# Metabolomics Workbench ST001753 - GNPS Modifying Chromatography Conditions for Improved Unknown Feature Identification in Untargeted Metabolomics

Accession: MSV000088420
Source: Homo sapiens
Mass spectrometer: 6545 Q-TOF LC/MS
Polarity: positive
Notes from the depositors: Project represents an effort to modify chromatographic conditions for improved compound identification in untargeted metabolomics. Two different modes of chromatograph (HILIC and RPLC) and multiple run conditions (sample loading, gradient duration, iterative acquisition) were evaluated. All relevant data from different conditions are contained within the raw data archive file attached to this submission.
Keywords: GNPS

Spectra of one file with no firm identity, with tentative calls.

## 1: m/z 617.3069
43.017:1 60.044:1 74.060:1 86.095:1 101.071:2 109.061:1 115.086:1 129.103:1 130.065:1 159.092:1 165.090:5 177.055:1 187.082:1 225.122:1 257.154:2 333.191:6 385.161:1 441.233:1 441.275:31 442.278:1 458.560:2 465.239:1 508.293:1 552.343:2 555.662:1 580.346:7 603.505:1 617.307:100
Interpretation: Losses from the precursor: C6H8O6 to 441.275. Small ions: 101.071 C4H9N2O+. Formula candidates: C32H45N2O10+ (score 0.10, explains 62%). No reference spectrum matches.

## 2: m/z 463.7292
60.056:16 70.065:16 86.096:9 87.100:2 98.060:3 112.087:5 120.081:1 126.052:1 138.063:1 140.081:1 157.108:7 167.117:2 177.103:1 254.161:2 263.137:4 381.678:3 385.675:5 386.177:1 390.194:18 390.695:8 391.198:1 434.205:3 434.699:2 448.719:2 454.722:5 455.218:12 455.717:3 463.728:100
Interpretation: Small ions: 157.108 C6H13N4O+, 140.081 C6H10N3O+, 112.087 C5H10N3+, 98.060 C5H8NO+, 86.096 C5H12N+, 70.065 C4H8N+. No confident formula. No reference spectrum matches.

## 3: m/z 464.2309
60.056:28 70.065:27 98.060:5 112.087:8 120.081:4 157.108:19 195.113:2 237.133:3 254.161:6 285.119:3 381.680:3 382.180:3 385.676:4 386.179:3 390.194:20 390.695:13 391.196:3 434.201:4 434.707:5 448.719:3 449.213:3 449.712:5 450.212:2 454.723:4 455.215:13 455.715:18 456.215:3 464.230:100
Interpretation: Small ions: 157.108 C6H13N4O+, 98.060 C5H8NO+, 70.065 C4H8N+. No confident formula. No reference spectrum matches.

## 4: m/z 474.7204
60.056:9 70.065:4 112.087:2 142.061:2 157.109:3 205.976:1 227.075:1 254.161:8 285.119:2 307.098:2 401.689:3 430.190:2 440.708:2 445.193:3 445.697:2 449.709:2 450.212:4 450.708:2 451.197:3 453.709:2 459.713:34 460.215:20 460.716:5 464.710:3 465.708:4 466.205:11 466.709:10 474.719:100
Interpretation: Small ions: 112.087 C5H10N3+, 70.065 C4H8N+. No confident formula. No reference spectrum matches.

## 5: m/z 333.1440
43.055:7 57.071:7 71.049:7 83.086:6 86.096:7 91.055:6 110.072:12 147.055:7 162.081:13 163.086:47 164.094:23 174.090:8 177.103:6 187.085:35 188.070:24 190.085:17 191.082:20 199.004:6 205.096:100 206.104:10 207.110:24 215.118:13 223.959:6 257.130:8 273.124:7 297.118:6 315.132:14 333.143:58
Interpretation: Likely calcium adduct ion: CaC11H25N4O5+.

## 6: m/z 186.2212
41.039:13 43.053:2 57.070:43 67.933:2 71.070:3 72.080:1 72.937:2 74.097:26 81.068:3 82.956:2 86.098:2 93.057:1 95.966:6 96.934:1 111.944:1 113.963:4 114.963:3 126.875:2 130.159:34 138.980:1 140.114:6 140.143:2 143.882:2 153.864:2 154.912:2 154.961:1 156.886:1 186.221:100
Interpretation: Losses from the precursor: C4H8 to 130.159. Best ion formula, uncertain: C12H28N+. The call may need more than this one scan.

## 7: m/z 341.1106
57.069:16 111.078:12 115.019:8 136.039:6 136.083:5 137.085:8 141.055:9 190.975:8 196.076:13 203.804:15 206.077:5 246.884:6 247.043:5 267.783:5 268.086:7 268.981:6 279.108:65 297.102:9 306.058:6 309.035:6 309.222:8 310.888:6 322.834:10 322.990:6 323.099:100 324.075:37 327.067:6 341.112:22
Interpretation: Losses from the precursor: H2O to 323.099. Small ions: 141.055 C7H9O3+, 57.069 C4H9+. No confident formula. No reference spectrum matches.

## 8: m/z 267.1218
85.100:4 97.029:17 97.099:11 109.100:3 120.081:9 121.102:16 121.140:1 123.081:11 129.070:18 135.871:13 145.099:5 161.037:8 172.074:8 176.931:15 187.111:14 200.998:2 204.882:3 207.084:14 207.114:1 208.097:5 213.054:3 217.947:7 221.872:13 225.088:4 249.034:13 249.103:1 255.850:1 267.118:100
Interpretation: Small ions: 129.070 C10H9+, 120.081 C8H10N+, 97.029 C5H5O2+, 85.100 C6H13+. No confident formula. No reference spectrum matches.

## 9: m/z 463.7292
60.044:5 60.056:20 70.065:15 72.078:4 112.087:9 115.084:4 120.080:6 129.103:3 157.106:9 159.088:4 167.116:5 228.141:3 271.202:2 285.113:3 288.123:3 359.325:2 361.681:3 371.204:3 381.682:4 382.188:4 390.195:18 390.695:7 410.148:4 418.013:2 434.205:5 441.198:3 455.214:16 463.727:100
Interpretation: Small ions: 120.080 C8H10N+, 70.065 C4H8N+, 60.044 C2H6NO+. No confident formula. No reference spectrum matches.

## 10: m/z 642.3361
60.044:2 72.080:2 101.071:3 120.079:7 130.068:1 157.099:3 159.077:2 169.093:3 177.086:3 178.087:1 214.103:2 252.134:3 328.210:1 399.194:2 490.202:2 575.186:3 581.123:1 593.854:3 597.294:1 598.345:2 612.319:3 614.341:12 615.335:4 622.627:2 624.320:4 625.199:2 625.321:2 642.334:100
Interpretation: Losses from the precursor: CO to 614.341, CO2 to 598.345. Small ions: 101.071 C4H9N2O+, 72.080 C4H10N+, 60.044 C2H6NO+. No confident formula. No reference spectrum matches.

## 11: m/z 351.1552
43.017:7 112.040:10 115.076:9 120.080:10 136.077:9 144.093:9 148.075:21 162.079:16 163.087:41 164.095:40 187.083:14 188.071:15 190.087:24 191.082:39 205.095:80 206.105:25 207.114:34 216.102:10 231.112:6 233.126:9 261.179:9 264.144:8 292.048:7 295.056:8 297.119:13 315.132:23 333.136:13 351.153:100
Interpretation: Losses from the precursor: 2 H2O to 315.132, C8H13NO5 to 148.075. Small ions: 120.080 C8H10N+. No confident formula. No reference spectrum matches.

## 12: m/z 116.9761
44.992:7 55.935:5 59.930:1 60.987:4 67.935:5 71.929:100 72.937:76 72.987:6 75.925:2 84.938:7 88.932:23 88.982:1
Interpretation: Likely inorganic or metal-containing ion.

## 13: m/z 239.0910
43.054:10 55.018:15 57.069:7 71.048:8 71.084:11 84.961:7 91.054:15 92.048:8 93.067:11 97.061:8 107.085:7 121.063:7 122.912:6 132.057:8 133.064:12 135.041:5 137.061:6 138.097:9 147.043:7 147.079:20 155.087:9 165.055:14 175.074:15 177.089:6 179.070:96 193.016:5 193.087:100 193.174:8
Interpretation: Losses from the precursor: C2H4O2 to 179.070, CH2O2 + H2O to 175.074. Best ion formula, uncertain: C12H15O5+. The call may need more than this one scan.
Possible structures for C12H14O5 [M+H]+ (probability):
- 3-carboxy-4-methyl-5-propylene-2-furanpropanoic acid, CC=Cc1oc(CCC(=O)O)c(C(=O)O)c1C (0.25)
- 3,4-dimethyl-5-carboxyethyl-2-furanacrylic acid, Cc1c(C=CC(=O)O)oc(CCC(=O)O)c1C (0.03)
- not listed (0.72)

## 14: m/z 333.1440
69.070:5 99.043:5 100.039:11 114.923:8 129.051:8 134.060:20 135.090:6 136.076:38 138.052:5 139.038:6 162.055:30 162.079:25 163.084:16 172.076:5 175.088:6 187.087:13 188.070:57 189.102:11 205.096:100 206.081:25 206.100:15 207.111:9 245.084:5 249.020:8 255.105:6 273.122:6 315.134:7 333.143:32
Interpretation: Likely calcium adduct ion: CaC11H25N4O5+.

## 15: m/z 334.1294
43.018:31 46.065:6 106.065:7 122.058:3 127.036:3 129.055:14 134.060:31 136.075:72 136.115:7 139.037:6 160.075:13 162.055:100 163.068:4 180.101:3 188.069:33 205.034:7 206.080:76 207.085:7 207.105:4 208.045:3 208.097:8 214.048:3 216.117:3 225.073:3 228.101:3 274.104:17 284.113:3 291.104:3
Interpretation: Small ions: 106.065 C7H8N+, 46.065 C2H8N+, 43.018 C2H3O+. No confident formula. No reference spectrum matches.

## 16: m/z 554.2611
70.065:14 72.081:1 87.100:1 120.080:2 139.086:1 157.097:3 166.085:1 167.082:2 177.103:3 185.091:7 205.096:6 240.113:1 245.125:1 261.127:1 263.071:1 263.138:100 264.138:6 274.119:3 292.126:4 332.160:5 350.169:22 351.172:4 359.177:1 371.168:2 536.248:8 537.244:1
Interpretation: Likely NCC(=O)NC(Cc1ccccc1)C(=O)NC(CO)C(=O)N1CCCC1C(=O)NC(Cc1ccccc1)C(=O)O or a close isomer (C28H35N5O7, [M+H]+).
Possible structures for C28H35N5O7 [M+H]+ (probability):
- NCC(=O)NC(Cc1ccccc1)C(=O)NC(CO)C(=O)N1CCCC1C(=O)NC(Cc1ccccc1)C(=O)O (0.76)
- not listed (0.24)

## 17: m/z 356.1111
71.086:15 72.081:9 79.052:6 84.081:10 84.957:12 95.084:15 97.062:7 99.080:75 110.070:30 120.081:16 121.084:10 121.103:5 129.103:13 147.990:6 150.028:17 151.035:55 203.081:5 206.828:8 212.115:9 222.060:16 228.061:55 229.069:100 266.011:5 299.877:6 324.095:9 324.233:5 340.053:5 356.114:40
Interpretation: Small ions: 120.081 C8H10N+, 110.070 C5H8N3+, 99.080 C6H11O+, 84.081 C5H10N+, 72.081 C4H10N+, 71.086 C5H11+. No confident formula. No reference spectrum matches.

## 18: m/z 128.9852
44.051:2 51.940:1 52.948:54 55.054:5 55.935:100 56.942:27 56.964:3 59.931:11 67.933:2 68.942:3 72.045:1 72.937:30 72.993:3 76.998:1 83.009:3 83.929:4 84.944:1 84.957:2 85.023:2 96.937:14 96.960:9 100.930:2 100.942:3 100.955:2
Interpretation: Likely inorganic or metal-containing ion.

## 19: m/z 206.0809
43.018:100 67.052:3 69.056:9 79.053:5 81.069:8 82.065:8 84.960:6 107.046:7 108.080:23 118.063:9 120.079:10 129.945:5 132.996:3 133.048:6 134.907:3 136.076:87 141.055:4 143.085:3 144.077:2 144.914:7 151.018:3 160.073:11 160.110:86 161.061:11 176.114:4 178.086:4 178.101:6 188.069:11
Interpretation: Losses from the precursor: H2O to 188.069, C3H2O3 to 120.079. Likely formula C11H11NO3 ([M+H]+, ion C11H12NO3+).
